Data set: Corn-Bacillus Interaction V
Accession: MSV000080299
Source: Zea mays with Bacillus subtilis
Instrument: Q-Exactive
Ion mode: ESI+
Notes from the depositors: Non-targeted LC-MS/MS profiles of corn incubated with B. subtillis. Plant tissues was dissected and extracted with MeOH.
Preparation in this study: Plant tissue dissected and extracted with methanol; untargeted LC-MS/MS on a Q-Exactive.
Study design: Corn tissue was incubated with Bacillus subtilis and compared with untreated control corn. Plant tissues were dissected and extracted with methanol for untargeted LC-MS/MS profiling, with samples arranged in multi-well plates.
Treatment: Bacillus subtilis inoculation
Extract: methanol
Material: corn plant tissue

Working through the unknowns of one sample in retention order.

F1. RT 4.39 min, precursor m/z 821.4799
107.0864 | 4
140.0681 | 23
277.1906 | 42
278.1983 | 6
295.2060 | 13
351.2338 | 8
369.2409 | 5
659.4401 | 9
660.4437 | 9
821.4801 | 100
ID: By mass alone: 107.0864 C8H11+.

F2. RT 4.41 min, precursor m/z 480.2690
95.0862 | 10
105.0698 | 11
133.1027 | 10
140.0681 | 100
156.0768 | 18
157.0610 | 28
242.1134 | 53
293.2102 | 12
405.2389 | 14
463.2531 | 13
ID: Precursor loses C2H5NO2 to 405.2389. By mass alone: 105.0698 C8H9+, 95.0862 C7H11+.

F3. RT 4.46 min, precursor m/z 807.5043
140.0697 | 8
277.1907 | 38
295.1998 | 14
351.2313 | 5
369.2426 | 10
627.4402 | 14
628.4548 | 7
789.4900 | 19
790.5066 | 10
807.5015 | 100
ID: Precursor loses C6H12O6 to 627.4402.

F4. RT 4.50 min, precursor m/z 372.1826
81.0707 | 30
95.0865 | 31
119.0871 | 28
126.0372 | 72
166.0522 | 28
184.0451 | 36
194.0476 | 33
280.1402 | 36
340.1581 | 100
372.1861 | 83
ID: Precursor loses CH4O to 340.1581. By mass alone: 95.0865 C7H11+, 81.0707 C6H9+.

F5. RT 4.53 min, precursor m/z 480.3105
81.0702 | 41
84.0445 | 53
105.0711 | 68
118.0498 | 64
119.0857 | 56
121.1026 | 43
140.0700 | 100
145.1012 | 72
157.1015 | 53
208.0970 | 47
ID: By mass alone: 157.1015 C12H13+, 145.1012 C11H13+, 119.0857 C9H11+, 118.0498 C4H8NO3+, 84.0445 C4H6NO+, 81.0702 C6H9+. Possible markers: 84.0445 (glutamate or glutamine fragment).

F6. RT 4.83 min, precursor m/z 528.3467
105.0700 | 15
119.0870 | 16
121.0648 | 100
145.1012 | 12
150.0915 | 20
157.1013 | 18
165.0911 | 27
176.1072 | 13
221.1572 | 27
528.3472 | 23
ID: By mass alone: 157.1013 C12H13+, 145.1012 C11H13+, 105.0700 C8H9+.

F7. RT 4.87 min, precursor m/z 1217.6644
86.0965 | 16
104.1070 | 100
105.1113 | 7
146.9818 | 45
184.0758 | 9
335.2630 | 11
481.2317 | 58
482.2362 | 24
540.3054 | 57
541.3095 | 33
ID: By mass alone: 104.1070 C5H14NO+, 86.0965 C5H12N+. Possible markers: 104.1070 (choline).

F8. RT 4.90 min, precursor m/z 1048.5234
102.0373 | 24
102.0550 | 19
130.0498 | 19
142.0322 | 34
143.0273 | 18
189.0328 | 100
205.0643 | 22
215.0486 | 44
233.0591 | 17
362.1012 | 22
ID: By mass alone: 130.0498 C5H8NO3+, 102.0550 C4H8NO2+.

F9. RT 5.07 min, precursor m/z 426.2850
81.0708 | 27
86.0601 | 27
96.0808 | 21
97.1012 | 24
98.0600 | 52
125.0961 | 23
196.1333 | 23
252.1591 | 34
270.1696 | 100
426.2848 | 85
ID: Ranked ion formulas (unconfirmed): C23H40NO6+ 0.58. Under C23H40NO6+: main product ions: 270.1696 C14H24NO4+, 252.1591 C14H22NO3+, 196.1333 C11H18NO2+, 125.0961 C8H13O+, 98.0600 C5H8NO+, 97.1012 C7H13+, 96.0808 C6H10N+, 86.0601 C4H8NO+, 81.0708 C6H9+.

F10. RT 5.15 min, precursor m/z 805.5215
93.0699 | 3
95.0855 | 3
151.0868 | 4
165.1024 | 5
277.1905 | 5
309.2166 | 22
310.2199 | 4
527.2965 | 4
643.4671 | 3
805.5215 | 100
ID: Precursor loses C6H10O5 to 643.4671. By mass alone: 95.0855 C7H11+, 93.0699 C7H9+.

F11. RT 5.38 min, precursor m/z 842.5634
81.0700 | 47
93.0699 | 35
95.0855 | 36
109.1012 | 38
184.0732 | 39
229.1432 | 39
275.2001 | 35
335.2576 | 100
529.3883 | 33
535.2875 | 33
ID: By mass alone: 109.1012 C8H13+, 95.0855 C7H11+, 93.0699 C7H9+, 81.0700 C6H9+.

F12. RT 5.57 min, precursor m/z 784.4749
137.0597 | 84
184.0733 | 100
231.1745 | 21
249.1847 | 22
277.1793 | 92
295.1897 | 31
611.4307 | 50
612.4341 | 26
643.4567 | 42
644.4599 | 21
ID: Precursor loses C2H8NO4P to 643.4567.

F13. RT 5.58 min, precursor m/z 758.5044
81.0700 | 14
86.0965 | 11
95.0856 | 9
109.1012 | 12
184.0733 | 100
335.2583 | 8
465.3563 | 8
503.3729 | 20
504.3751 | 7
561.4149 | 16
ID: By mass alone: 109.1012 C8H13+, 95.0856 C7H11+, 86.0965 C5H12N+, 81.0700 C6H9+.

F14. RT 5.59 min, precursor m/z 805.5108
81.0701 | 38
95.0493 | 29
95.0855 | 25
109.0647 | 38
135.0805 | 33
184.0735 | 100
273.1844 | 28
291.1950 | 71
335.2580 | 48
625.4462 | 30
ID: Precursor loses C6H12O6 to 625.4462. By mass alone: 95.0855 C7H11+, 81.0701 C6H9+.

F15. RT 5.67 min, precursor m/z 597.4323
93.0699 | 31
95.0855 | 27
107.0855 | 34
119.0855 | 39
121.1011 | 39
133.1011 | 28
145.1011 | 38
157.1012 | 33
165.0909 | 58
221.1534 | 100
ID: By mass alone: 157.1012 C12H13+, 145.1011 C11H13+, 119.0855 C9H11+, 107.0855 C8H11+, 95.0855 C7H11+, 93.0699 C7H9+. Ranked ion formulas (unconfirmed): C41H57O3+ 0.19; C34H61O8+ 0.10. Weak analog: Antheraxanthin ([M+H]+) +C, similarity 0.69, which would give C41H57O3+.

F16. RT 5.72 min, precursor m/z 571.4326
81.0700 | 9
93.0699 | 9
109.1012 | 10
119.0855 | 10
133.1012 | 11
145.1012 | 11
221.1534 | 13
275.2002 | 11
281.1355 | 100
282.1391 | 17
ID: By mass alone: 145.1012 C11H13+, 119.0855 C9H11+, 109.1012 C8H13+, 93.0699 C7H9+, 81.0700 C6H9+. Ranked ion formulas (unconfirmed): C31H59N2O7+ 0.23.

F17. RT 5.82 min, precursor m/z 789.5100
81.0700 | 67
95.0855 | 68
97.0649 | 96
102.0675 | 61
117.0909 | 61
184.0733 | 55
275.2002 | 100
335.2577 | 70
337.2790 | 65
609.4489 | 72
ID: Precursor loses C6H12O6 to 609.4489. By mass alone: 95.0855 C7H11+, 81.0700 C6H9+.

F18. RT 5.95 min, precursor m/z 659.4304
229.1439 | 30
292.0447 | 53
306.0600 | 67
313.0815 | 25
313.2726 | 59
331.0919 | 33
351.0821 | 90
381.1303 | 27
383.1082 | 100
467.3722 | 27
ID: Unknown.

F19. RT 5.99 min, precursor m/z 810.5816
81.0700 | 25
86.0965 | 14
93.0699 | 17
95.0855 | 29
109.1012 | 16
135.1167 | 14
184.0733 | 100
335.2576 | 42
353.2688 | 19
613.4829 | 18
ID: By mass alone: 135.1167 C10H15+, 109.1012 C8H13+, 95.0855 C7H11+, 93.0699 C7H9+, 86.0965 C5H12N+, 81.0700 C6H9+.

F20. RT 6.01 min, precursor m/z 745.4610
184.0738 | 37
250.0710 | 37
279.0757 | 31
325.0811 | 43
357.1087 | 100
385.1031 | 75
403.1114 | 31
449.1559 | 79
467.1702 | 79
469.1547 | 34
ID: Unknown.

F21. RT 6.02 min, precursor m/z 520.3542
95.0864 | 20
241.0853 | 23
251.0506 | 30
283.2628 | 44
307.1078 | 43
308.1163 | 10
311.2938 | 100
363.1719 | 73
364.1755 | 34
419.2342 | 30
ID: By mass alone: 95.0864 C7H11+. Ranked ion formulas (unconfirmed): C30H51NO4P+ 0.20.

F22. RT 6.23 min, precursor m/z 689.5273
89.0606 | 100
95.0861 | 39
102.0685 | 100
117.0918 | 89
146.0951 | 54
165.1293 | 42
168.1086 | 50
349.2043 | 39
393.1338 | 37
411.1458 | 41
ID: By mass alone: 117.0918 C6H13O2+, 95.0861 C7H11+, 89.0606 C4H9O2+. Possible markers: 89.0606 (polyethylene glycol unit).

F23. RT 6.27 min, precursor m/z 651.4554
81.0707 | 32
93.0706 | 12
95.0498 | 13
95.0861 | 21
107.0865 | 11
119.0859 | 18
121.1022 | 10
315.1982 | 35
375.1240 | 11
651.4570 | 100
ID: By mass alone: 119.0859 C9H11+, 107.0865 C8H11+, 95.0861 C7H11+, 95.0498 C6H7O+, 93.0706 C7H9+, 81.0707 C6H9+.

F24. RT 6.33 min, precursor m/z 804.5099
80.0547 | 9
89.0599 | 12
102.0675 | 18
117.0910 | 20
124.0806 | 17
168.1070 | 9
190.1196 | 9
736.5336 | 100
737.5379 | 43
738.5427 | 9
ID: By mass alone: 89.0599 C4H9O2+.

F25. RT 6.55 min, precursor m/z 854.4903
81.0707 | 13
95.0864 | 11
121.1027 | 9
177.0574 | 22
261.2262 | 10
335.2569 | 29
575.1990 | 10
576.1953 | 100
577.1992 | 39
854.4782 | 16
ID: By mass alone: 95.0864 C7H11+, 81.0707 C6H9+.

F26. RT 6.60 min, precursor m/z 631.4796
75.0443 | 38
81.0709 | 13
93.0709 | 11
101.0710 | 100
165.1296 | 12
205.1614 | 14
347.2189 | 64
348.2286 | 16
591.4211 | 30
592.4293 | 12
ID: By mass alone: 101.0710 C4H9N2O+, 93.0709 C7H9+, 81.0709 C6H9+, 75.0443 C3H7O2+. Ranked ion formulas (unconfirmed): C34H68N2O6P+ 0.15.

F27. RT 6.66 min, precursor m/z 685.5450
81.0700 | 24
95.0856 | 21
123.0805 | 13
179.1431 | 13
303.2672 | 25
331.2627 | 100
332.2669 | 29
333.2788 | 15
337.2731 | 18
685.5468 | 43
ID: By mass alone: 95.0856 C7H11+, 81.0700 C6H9+.

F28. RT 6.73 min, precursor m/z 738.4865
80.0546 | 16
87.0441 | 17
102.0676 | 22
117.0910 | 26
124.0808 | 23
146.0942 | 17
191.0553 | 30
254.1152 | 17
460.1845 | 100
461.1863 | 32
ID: By mass alone: 87.0441 C4H7O2+.

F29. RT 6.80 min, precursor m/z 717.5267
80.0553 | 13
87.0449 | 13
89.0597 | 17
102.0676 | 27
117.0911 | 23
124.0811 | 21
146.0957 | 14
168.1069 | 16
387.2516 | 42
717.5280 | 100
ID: By mass alone: 146.0957 C10H12N+, 89.0597 C4H9O2+, 87.0449 C4H7O2+. Possible markers: 89.0597 (polyethylene glycol unit).

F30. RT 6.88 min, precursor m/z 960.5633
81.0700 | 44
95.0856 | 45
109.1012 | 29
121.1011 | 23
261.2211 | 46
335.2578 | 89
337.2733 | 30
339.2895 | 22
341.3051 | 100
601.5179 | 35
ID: By mass alone: 109.1012 C8H13+, 95.0856 C7H11+, 81.0700 C6H9+.
